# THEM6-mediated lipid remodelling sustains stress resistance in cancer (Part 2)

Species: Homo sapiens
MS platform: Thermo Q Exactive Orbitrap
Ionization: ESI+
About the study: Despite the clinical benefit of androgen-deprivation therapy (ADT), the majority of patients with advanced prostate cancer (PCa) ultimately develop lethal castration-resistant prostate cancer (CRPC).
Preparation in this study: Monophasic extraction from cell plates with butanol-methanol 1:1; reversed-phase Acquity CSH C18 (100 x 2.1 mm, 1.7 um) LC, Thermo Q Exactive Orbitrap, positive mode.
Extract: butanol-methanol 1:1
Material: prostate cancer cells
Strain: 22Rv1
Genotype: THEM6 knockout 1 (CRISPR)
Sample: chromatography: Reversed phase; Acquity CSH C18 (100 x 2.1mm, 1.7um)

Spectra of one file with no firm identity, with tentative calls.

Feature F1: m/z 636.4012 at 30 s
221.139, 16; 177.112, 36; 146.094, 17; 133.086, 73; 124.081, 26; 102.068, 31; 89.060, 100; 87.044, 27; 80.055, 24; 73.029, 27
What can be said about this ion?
Low-mass fragments fit 133.086 C6H13O3+, 89.060 C4H9O2+, 87.044 C4H7O2+, 73.029 C3H5O2+. Often a marker: 133.086 (polyethylene glycol unit), 89.060 (polyethylene glycol unit); isomers are possible.

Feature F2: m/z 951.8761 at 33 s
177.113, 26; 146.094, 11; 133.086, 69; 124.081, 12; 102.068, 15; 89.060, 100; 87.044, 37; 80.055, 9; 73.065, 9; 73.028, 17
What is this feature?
Low-mass fragments fit 133.086 C6H13O3+, 89.060 C4H9O2+, 87.044 C4H7O2+, 73.065 C4H9O+, 73.028 C3H5O2+. Often a marker: 133.086 (polyethylene glycol unit), 89.060 (polyethylene glycol unit); isomers are possible.

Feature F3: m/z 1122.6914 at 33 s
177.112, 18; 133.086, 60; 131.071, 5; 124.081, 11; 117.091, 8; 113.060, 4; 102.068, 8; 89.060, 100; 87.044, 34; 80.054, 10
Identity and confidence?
Low-mass fragments fit 133.086 C6H13O3+, 131.071 C6H11O3+, 117.091 C6H13O2+, 89.060 C4H9O2+, 87.044 C4H7O2+. Often a marker: 133.086 (polyethylene glycol unit), 89.060 (polyethylene glycol unit); isomers are possible.

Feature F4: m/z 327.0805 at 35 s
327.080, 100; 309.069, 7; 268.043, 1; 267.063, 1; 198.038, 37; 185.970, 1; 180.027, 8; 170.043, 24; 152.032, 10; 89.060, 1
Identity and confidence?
[M+Na]+ of C11H16N2O8; probably spaglumic acid, CC(=O)NC(CC(=O)O)C(=O)NC(CCC(=O)O)C(=O)O or a near isomer. Likely class: Carboxylic acids and derivatives.
Peak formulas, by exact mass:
- 152.032: C5H7NNaO3+
- 170.043: C5H9NNaO4+
- 180.027: C6H7NNaO4+
- 198.038: C6H9NNaO5+
- 309.069: C11H14N2NaO7+
- 327.080: C11H16N2NaO8+ precursor
Possible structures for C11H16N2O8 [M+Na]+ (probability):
- 0.83 spaglumic acid, CC(=O)NC(CC(=O)O)C(=O)NC(CCC(=O)O)C(=O)O
- 0.09 CC(=O)NC(CC(=O)NC(CCC(=O)O)C(=O)O)C(=O)O
- 0.08 other

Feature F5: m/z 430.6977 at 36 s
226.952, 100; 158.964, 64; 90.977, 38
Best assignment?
Likely inorganic or metal-containing ion.

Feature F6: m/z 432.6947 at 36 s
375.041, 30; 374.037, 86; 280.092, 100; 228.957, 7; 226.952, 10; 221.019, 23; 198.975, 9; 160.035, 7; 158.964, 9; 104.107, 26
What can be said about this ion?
Low-mass fragments fit 104.107 C5H14NO+. Often a marker: 104.107 (choline); isomers are possible.

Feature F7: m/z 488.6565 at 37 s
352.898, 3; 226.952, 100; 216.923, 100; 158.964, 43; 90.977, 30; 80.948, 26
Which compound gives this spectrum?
Likely inorganic or metal-containing ion.

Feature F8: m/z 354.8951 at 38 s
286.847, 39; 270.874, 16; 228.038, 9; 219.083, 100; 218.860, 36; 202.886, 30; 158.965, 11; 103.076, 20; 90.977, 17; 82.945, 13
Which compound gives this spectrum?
Likely inorganic or metal-containing ion.

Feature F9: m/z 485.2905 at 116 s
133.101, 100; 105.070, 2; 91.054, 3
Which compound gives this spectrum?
Likely CCCc1ccc(C2OC(C(O)CO)C3OC(c4ccc(CCC)cc4)OC(CCC)C3O2)cc1 (C29H40O6, [M+H]+). Likely class: Benzene and substituted derivatives.
Peak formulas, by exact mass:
- 133.101: C10H13+
Possible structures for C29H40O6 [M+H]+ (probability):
- 0.82 CCCc1ccc(C2OC(C(O)CO)C3OC(c4ccc(CCC)cc4)OC(CCC)C3O2)cc1
- 0.18 other

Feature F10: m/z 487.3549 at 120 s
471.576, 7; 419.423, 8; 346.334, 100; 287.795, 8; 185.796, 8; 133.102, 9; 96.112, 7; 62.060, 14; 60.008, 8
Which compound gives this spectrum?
Low-mass fragments fit 133.102 C10H13+, 62.060 C2H8NO+. Candidate ion formulas, none certain: C29H47N2O4+ 0.13.

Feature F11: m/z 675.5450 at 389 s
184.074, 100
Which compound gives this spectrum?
Ion C37H76N2O6P+, likely [M+H]+ of C37H75N2O6P; structure open.
Peak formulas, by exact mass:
- 184.074: C5H15NO4P+

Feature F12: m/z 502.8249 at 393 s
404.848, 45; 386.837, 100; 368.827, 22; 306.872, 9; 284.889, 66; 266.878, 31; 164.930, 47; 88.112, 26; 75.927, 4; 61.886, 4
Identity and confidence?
Likely inorganic or metal-containing ion.

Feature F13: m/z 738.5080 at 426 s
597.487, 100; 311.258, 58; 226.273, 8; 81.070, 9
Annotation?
Composition C41H73NO8P+; not identified further.

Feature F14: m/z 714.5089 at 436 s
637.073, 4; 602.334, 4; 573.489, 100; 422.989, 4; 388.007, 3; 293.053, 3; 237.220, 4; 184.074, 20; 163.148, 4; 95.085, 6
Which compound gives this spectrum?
Ion formula probably C39H73NO8P+.
Peak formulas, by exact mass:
- 95.085: C7H11+
- 184.074: C5H15NO4P+
- 573.489: C37H65O4+

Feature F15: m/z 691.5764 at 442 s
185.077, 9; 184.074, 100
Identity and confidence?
Probably SM 33:0;O2, C38H79N2O6P, as [M+H]+.
Peak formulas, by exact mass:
- 184.074: C5H15NO4P+

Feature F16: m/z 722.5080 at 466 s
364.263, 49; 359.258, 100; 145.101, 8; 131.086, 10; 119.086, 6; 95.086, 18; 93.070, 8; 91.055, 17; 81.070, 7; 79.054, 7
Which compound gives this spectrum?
Low-mass fragments fit 145.101 C11H13+, 131.086 C10H11+, 119.086 C9H11+, 95.086 C7H11+, 93.070 C7H9+, 91.055 C7H7+, 81.070 C6H9+, 79.054 C6H7+. Often a marker: 91.055 (benzyl or tropylium); isomers are possible. Candidate ion formulas, none certain: C37H72NO12+ 0.15.

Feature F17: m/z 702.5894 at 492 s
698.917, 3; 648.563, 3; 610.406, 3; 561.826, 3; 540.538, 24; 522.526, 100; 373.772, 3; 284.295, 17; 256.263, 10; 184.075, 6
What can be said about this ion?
Probably HexCer 34:0;O2, C40H79NO8, as [M+H]+.
Peak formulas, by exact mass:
- 256.263: C16H34NO+
- 284.295: C18H38NO+
- 522.526: C34H68NO2+
- 540.538: C34H70NO3+

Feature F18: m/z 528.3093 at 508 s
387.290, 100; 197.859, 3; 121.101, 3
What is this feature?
Ion formula probably C27H47NO7P+.
Peak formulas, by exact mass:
- 387.290: C25H39O3+

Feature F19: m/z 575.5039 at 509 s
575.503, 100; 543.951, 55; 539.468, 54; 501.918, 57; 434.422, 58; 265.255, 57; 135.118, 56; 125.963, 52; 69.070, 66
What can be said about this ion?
Ion formula probably C37H67O4+.

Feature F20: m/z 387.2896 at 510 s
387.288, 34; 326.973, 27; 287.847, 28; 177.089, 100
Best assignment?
Ion formula probably C25H39O3+. Possibly formed in the source. Some main peaks are unassigned, so the spectrum may be mixed.

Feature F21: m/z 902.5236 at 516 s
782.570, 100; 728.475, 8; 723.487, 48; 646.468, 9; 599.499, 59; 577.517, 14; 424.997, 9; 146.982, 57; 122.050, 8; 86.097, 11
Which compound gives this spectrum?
Low-mass fragments fit 86.097 C5H12N+.

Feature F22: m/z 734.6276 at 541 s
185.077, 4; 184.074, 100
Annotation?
[M+H]+ of SM 36:0;O2, C41H85N2O6P. What was isolated is the M+1 isotope of that ion.

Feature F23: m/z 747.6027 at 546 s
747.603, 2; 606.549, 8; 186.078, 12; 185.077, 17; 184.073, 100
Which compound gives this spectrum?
Candidate ion formulas, none certain: C41H84N2O7P+ 0.51. The first would be C41H83N2O7P as [M+H]+. Under C41H84N2O7P+: fragment formulas: 606.549 C38H72NO4+, 184.073 C5H15NO4P+.

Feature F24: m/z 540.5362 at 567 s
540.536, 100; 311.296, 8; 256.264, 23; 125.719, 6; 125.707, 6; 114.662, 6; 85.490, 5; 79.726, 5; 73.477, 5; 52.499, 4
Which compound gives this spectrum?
Composition C34H70NO3+; not identified further.

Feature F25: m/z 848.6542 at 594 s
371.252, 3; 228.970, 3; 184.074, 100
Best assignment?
Probably PC O-42:6, C50H90NO7P, as [M+H]+.
Peak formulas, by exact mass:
- 184.074: C5H15NO4P+

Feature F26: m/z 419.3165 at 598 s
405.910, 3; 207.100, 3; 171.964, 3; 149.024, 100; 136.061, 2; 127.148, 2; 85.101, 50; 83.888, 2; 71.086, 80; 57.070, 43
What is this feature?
Candidate ion formulas, none certain: C26H43O4+ 0.87. The first would be C26H42O4 as [M+H]+. Under C26H43O4+: peaks explained: 149.024 C8H5O3+, 85.101 C6H13+, 71.086 C5H11+, 57.070 C4H9+.

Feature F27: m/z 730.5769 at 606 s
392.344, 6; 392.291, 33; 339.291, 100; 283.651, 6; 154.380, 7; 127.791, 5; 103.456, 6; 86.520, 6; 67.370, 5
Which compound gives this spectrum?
Composition C41H81NO7P+; not identified further. Likely class: Glycerophospholipids.
Peak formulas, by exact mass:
- 339.291: C21H39O3+
- 392.291: C20H43NO4P+

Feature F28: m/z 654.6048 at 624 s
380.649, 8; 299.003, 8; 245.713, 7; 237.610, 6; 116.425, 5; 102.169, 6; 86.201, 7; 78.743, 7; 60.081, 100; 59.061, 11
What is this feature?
Composition C40H80NO5+; not identified further.

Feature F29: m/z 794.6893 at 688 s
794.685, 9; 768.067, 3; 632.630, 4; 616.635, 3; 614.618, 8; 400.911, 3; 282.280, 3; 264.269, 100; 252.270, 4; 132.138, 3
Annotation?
Ion C48H92NO7+, likely [M+H-H2O]+ of C48H93NO8; structure open. This scan alone may not settle the call.
Peak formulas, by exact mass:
- 252.270: C17H34N+
- 264.269: C18H34N+
- 794.685: C48H92NO7+ precursor

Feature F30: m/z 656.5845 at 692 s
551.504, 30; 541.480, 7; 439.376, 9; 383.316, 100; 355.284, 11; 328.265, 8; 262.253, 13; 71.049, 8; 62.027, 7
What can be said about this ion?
Ion C39H78NO6+, likely [M+NH4]+ of C39H74O6; structure open. Likely class: Glycerolipids.
Peak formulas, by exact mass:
- 71.049: C4H7O+
- 262.253: C18H32N+
- 328.265: C22H34NO+
- 355.284: C21H39O4+
- 383.316: C23H43O4+
- 551.504: C35H67O4+

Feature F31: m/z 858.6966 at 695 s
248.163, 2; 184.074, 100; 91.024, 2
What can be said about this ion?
Ion C49H97NO8P+, likely [M+H]+ of C49H96NO8P; structure open. Likely class: Glycerophospholipids.
Peak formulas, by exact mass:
- 184.074: C5H15NO4P+

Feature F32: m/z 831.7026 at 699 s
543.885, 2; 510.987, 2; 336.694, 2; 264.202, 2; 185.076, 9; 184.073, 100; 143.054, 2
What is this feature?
Probably PC O-40:1, C48H96NO7P, as [M+H]+. What was isolated is the M+1 isotope of that ion.

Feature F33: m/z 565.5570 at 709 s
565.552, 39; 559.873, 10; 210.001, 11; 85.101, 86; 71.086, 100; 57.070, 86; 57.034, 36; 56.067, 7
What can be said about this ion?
Ion formula probably C37H73O3+. This ion alone may not settle the call.
Peak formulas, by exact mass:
- 57.034: C3H5O+
- 57.070: C4H9+
- 71.086: C5H11+
- 85.101: C6H13+
- 565.552: C37H73O3+ precursor

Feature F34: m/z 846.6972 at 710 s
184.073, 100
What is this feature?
Ion C48H97NO8P+, likely [M+H]+ of C48H96NO8P; structure open. Likely class: Glycerophospholipids.
Peak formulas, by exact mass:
- 184.073: C5H15NO4P+
